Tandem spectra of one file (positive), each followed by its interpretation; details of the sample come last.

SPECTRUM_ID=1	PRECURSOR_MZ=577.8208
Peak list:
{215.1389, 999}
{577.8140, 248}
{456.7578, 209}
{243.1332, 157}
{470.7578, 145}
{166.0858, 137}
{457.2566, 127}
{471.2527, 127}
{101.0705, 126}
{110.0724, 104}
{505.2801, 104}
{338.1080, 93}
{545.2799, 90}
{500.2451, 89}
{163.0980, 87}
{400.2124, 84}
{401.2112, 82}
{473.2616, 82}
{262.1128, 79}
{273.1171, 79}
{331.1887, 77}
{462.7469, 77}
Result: By mass alone: 101.0705 C4H9N2O+. Retention time: 186 s.

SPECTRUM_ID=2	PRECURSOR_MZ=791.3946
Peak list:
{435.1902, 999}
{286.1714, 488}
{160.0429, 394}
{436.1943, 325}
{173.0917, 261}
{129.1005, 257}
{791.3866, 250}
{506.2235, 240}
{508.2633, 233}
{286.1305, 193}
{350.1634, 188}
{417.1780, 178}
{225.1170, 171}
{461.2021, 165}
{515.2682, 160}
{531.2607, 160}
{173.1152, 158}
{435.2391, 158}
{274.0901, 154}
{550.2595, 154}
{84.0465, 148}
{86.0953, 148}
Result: By mass alone: 173.0917 C7H13N2O3+, 86.0953 C5H12N+. Retention time: 198 s.

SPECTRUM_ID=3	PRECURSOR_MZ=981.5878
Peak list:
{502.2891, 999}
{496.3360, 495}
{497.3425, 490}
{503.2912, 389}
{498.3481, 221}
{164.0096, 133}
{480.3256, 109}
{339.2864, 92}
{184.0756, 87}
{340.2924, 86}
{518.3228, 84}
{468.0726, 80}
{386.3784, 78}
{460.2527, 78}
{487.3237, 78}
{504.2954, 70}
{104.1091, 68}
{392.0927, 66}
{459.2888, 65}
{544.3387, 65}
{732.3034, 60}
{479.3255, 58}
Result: Ion formula probably C46H92N2NaO14P2+. Another ion of the same compound would help confirm this. Retention time: 404 s.
Peak formulas, by exact mass: 339.2864 C19H40NaO3+; 386.3784 C27H48N+

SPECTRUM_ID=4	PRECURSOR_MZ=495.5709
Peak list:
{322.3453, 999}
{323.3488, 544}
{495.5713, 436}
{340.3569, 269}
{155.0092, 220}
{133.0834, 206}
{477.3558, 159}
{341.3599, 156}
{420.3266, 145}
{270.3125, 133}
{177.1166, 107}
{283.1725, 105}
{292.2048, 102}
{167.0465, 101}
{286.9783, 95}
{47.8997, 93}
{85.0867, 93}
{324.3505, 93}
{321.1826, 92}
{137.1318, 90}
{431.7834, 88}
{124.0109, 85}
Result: By mass alone: 137.1318 C10H17+. Retention time: 497 s.

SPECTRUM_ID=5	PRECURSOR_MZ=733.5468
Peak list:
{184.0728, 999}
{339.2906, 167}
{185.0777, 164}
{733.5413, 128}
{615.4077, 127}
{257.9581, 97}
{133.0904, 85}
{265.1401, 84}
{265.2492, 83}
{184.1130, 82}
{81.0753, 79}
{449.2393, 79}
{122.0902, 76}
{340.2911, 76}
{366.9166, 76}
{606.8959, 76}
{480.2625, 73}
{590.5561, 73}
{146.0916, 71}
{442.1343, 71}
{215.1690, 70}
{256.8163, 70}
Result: Ion formula probably C39H78N2O8P+. Retention time: 596 s.
Peak formulas, by exact mass: 184.1130 C13H14N+; 449.2393 C20H38N2O7P+; 733.5413 C39H78N2O8P+ (precursor)

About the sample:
Organism or sample type: Homo sapiens
MS platform: maXis
Preparation in this study: Sputum thawed, extracted with ethyl acetate/methanol or ethanol, diluted in methanol with ampicillin standard; UPLC Kinetex C18 column, 0.1% formic acid water/acetonitrile gradient, Bruker maXis impact qTOF.
Study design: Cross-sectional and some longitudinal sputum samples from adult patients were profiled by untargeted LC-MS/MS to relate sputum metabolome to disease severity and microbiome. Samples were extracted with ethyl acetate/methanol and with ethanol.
Material: sputum
Method: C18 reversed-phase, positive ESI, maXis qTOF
Study: Cross Sectional CF Sputum Samples
